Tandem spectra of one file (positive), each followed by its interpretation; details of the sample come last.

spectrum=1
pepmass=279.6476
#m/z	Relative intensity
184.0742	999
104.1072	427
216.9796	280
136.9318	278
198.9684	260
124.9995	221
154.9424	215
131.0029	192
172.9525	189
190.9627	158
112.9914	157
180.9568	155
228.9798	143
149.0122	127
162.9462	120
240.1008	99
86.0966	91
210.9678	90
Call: No confident formula. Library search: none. RT = 6.2 min

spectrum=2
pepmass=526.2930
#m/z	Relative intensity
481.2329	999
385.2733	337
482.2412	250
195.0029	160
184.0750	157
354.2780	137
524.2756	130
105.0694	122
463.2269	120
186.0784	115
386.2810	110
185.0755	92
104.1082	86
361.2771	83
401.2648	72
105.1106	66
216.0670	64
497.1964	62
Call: Composition C27H45NO7P+; not identified further. This scan alone may not settle the call. RT = 6.2 min

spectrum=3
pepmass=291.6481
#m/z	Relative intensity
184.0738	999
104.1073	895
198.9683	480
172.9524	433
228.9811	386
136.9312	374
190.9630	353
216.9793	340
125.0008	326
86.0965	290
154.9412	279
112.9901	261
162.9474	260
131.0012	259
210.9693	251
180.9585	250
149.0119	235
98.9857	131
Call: By mass alone: 86.0965 C5H12N+. No confident formula. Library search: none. RT = 6.2 min

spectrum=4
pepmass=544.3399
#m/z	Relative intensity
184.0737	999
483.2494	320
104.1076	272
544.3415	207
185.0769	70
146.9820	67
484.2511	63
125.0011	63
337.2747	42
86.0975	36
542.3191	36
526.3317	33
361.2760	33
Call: Probably LPC 20:4, C28H50NO7P, as [M+H]+. (p = 0.73). RT = 6.3 min.
Peaks:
- 104.1076 = C5H14NO+
- 125.0011 = C2H6O4P+
- 184.0737 = C5H15NO4P+
- 337.2747 = C21H37O3+
- 544.3415 = precursor

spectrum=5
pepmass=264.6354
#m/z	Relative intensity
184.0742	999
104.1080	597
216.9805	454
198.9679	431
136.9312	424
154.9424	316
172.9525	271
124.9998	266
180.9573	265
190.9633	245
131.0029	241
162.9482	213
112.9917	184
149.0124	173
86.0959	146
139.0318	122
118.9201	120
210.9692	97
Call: Likely inorganic or metal-containing ion. This scan alone may not settle the call. (p = 0.78). RT = 6.4 min

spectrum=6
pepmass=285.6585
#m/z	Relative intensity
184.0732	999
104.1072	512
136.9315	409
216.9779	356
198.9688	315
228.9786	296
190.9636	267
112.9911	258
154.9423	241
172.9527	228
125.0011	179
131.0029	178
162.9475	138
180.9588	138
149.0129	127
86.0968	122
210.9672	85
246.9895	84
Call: Likely inorganic or metal-containing ion. This scan alone may not settle the call. (p = 0.75). RT = 6.4 min

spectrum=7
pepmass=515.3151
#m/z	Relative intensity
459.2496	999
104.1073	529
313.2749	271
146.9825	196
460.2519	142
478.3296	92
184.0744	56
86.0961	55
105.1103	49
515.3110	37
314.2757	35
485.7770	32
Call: By mass alone: 104.1073 C5H14NO+, 86.0961 C5H12N+. No confident formula. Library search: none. RT = 6.4 min

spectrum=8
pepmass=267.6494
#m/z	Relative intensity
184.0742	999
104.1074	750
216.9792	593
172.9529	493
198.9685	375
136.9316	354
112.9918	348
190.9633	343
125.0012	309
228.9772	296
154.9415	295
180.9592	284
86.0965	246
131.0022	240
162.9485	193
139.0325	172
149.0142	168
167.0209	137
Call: No confident formula. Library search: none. RT = 6.5 min

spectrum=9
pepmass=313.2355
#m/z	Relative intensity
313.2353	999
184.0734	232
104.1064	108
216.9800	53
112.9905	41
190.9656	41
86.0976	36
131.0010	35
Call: By mass alone: 104.1064 C5H14NO+, 86.0976 C5H12N+. No confident formula. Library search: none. RT = 6.5 min

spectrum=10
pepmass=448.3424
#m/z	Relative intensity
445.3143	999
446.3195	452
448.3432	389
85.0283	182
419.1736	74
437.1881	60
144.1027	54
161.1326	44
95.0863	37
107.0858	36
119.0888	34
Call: Tentative composition C27H46NO4+. RT = 6.6 min

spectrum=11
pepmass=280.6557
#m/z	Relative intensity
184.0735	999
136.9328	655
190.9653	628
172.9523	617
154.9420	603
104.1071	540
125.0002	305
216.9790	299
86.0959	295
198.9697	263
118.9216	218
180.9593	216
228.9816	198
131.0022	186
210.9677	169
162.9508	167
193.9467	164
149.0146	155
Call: Likely inorganic or metal-containing ion. This scan alone may not settle the call. (p = 0.74). RT = 6.6 min

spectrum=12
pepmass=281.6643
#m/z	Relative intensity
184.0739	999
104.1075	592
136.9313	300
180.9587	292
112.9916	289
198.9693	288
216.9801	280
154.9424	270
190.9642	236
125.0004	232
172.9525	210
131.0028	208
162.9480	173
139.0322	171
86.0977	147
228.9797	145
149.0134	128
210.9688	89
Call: Likely inorganic or metal-containing ion. This scan alone may not settle the call. (p = 0.72). RT = 7.0 min

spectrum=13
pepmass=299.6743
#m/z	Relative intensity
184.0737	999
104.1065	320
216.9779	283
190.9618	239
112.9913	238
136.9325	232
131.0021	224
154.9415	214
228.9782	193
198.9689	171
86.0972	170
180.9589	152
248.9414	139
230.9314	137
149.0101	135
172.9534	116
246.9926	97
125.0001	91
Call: By mass alone: 86.0972 C5H12N+. No confident formula. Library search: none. RT = 7.1 min

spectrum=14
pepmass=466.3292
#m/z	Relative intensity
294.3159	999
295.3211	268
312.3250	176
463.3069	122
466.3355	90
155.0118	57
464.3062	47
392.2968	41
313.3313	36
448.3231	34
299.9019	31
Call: Probably LPE O-18:1, C23H48NO6P, as [M+H]+. This scan alone may not settle the call. (p = 0.84). RT = 7.2 min.
Peaks:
- 155.0118 = C3H8O5P+
- 294.3159 = C20H40N+ (loss of C3H9O6P)
- 466.3355 = precursor

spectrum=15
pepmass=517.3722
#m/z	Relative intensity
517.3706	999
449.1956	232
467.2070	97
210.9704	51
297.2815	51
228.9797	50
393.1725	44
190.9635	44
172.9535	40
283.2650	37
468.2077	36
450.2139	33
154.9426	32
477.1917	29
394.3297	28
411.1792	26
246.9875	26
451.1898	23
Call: Tentative composition C26H54NaO8+. This ion alone may not settle the call. RT = 7.2 min

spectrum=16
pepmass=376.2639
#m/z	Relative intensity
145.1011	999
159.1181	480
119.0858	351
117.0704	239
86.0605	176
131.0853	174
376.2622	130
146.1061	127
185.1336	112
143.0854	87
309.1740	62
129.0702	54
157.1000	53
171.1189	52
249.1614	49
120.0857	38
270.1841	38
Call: C26H34NO+; most likely C26H33NO as [M+H]+. No structure assigned. (p = 0.88). RT = 7.5 min.
Peaks:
- 86.0605 = C4H8NO+
- 117.0704 = C9H9+
- 119.0858 = C9H11+
- 129.0702 = C10H9+
- 131.0853 = C10H11+
- 143.0854 = C11H11+
- 145.1011 = C11H13+
- 159.1181 = C12H15+
- 185.1336 = C14H17+ (loss of C12H17NO)
- 376.2622 = precursor

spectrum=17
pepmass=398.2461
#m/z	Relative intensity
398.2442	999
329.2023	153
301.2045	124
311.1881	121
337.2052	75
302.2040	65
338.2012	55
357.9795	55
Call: Composition C26H33NNaO+; not identified further. This ion alone may not settle the call. RT = 7.5 min

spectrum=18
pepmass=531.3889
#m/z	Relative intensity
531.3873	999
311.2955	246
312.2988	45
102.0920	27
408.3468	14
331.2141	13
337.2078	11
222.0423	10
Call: Tentative composition C27H56NaO8+. Likely class: Organooxygen compounds. This ion alone may not settle the call. (p = 0.73). RT = 7.6 min.
Peaks:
- 311.2955 = C20H39O2+
- 531.3873 = precursor

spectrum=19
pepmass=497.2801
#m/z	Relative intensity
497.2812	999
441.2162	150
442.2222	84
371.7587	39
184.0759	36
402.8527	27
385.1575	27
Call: [M+H]+ of C24H40N4O5S; best candidate, uncertain: Cc1c(C)c(S(=O)(=O)NC(N)=NCCCC(N)C(=O)OC(C)(C)C)c(C)c2c1OC(C)(C)CC2. This scan alone may not settle the call. (p = 0.53). RT = 7.8 min.
Peaks:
- 385.1575 = C16H25N4O5S+ (loss of C8H16)
- 441.2162 = C20H33N4O5S+ (loss of C4H8)
- 497.2812 = precursor
Chance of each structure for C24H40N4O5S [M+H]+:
- Cc1c(C)c(S(=O)(=O)NC(N)=NCCCC(N)C(=O)OC(C)(C)C)c(C)c2c1OC(C)(C)CC2: 53%
- other: 47%

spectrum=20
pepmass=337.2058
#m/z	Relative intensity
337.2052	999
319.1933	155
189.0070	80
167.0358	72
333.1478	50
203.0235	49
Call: Tentative composition C19H30ClN2O+. This scan alone may not settle the call. RT = 8.0 min

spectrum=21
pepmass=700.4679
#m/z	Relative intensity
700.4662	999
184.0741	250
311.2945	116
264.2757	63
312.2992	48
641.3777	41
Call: Tentative composition C36H72KNO7P+. This ion alone may not settle the call. (p = 0.83). RT = 8.1 min.
Peaks:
- 311.2945 = C20H39O2+
- 700.4662 = precursor

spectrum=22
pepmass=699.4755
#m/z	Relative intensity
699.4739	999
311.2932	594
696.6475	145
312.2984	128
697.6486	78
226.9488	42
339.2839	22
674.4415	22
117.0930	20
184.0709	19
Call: Tentative composition C37H68N2O8P+. This scan alone may not settle the call. RT = 8.9 min

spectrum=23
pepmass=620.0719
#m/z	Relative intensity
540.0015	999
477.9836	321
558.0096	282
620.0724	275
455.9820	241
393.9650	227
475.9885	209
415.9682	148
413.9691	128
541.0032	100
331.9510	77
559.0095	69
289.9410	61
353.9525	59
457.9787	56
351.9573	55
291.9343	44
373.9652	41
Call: Likely inorganic or metal-containing ion. (p = 0.80). RT = 9.3 min

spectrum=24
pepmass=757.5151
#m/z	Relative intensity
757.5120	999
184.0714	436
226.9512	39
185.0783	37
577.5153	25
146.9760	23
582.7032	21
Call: Tentative composition C40H74N2O9P+. This scan alone may not settle the call. RT = 9.3 min

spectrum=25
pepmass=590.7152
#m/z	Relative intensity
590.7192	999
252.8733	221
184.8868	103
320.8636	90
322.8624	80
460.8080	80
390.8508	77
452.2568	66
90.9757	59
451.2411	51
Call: Likely inorganic or metal-containing ion. This scan alone may not settle the call. (p = 0.78). RT = 9.4 min

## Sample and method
Species: Mus musculus
Mass spectrometer: impact
Preparation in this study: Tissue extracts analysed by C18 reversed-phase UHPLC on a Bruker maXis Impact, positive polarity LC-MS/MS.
Sample: method: C18 RP-UHPLC positive maXis Impact; treatment: GBS colonization; material: vagina
